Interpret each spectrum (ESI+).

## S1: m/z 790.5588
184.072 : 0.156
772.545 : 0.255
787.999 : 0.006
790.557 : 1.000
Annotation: Ion formula probably C42H81NO10P+. tR 3.4 min.
Fragment ions: 184.072 C9H12O4+• | 772.545 C42H79NO9P+ (loss of H2O) | 790.557 C42H81NO10P+ (precursor)

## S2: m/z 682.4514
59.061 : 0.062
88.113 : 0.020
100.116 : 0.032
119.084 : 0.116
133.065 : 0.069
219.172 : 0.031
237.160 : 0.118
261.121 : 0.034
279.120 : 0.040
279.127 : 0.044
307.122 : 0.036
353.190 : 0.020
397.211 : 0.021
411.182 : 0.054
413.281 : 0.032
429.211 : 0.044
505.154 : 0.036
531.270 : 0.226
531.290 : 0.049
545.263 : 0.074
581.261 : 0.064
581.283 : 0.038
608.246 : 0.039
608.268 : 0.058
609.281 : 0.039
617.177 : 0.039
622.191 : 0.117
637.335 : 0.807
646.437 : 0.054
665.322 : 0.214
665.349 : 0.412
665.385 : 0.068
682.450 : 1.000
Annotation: Ion formula probably C32H69KNO11+. Another ion of the same compound would help confirm this. tR 3.4 min.

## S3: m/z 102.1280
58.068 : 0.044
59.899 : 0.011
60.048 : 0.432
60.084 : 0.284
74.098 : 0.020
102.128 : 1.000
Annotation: Ion formula probably C6H16N+. tR 3.4 min.

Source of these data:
Run type: pooled QC
Method: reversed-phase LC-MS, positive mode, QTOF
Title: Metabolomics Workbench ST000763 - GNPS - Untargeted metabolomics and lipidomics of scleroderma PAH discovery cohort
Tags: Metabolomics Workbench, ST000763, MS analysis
